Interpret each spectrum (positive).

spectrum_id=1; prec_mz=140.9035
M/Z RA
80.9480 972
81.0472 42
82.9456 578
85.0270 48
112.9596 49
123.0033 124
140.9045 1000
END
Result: Best ion formula, uncertain: CHCl3Na+. This scan alone may not settle the call. RT 105 s.

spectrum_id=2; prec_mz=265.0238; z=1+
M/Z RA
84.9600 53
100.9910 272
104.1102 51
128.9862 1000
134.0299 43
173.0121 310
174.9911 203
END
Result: Likely calcium adduct ion: CaC7H13O8+. RT 114 s.

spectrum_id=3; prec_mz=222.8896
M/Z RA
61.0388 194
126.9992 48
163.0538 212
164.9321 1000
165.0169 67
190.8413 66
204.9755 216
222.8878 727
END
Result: Reads as inorganic or metal-containing ion. This scan alone may not settle the call. RT 102 s.

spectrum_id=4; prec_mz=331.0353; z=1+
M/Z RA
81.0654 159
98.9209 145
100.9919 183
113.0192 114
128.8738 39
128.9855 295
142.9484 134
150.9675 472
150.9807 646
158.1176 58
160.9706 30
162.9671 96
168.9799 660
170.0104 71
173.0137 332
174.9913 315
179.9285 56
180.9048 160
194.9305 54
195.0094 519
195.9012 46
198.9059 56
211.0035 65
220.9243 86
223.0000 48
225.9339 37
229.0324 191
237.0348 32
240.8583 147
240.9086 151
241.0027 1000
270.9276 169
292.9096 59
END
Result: Ranked ion formulas (unconfirmed): C10H11N4O7S+, score 0.28. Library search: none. RT 119 s.

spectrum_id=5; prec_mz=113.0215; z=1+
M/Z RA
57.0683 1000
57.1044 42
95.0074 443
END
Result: Best ion formula, uncertain: C3H6NaO3+. Another ion of the same compound would help confirm this. Some main peaks are unassigned, so the spectrum may be mixed. RT 111 s.

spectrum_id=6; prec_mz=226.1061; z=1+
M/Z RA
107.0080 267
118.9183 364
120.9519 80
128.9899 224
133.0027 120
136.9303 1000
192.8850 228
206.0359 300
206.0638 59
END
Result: Composition C9H17NNaO4+; not identified further. Another ion of the same compound would help confirm this. Some main peaks are unassigned, so the spectrum may be mixed. RT 112 s.

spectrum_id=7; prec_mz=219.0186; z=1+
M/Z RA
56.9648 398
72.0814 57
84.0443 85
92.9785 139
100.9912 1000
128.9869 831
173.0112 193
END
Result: Likely calcium adduct ion: CaC6H11O6+. RT 112 s.

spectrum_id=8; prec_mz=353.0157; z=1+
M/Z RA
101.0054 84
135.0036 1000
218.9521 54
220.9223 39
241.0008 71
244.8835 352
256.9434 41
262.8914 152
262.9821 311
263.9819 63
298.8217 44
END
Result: Reads as inorganic or metal-containing ion. RT 122 s.

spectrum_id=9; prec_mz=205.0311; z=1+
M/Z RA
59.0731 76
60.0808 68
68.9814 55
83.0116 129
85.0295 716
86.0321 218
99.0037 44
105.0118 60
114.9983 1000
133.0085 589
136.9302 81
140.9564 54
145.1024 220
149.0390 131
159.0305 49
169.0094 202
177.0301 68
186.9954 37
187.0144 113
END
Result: Mass differences fit 2 H2O to 169.0094. No confident formula. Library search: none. RT 120 s.

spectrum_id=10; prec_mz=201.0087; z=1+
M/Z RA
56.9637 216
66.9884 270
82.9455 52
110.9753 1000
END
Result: Reads as inorganic or metal-containing ion. RT 118 s.

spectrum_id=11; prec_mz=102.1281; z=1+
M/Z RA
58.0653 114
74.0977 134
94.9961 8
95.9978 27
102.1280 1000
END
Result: C6H16N+; most likely C6H15N as [M+H]+. No structure assigned. RT 117 s.

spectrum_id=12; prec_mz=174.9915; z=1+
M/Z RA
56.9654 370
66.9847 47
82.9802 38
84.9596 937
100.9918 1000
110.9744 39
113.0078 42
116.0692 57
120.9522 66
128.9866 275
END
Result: Reads as inorganic or metal-containing ion. RT 111 s.

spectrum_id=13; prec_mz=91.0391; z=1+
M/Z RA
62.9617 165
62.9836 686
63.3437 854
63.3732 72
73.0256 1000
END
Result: C3H7O3+; most likely C3H6O3 as [M+H]+. No structure assigned. Some main peaks are unassigned, so the spectrum may be mixed. RT 116 s.

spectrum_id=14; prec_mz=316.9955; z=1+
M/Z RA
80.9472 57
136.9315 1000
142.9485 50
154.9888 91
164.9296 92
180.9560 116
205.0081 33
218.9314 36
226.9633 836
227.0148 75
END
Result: Reads as inorganic or metal-containing ion. RT 115 s.

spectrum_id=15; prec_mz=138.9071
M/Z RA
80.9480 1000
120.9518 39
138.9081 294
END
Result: Reads as inorganic or metal-containing ion. RT 103 s.

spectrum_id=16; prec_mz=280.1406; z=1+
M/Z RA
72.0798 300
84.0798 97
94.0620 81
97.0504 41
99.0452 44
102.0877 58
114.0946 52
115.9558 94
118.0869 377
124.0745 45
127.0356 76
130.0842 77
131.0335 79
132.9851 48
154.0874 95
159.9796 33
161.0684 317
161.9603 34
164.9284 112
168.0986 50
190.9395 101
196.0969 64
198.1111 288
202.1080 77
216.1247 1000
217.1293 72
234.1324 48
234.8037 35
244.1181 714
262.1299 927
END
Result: C11H22NO7+; most likely C11H21NO7 as [M+H]+. No structure assigned. Likely class: Carboxylic acids and derivatives. This scan alone may not settle the call. RT 116 s.
Assigned peaks: 118.0869 C5H12NO2+ loss of C6H10O5; 131.0335 C5H7O4+ loss of C6H15NO3; 154.0874 C8H12NO2+ loss of C3H10O5; 196.0969 C10H14NO3+ loss of CH8O4; 202.1080 C9H16NO4+ loss of C2H6O3; 244.1181 C11H18NO5+ loss of 2 H2O; 262.1299 C11H20NO6+ loss of H2O
Chance of each structure for C11H21NO7 [M+H]+: CC(C)C(NCC(=O)C(O)C(O)C(O)CO)C(=O)O: 9%; N-(1-Deoxy-1-fructosyl)valine, CC(C)C(NCC1(O)OC(CO)C(O)C1O)C(=O)O: 7%; N-(1-deoxy-fructopyranos-1-yl)-valine betaine, CC(C)C(NCC1(O)OCC(O)C(O)C1O)C(=O)O: 3%; none of these: 81%

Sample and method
Sample origin: Mus musculus
MS platform: 6545 Q-TOF LC/MS
Study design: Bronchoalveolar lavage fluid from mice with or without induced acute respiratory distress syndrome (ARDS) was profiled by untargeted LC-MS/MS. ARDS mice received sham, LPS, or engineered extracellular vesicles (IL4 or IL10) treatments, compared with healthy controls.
Material: bronchoalveolar lavage fluid
Latitude and longitude as deposited: 40.00 N, 83.02 W
Treatment: ARDS, sham treatment
Health: ARDS
Extract: chloroform-methanol-water (1:3:1)
Project: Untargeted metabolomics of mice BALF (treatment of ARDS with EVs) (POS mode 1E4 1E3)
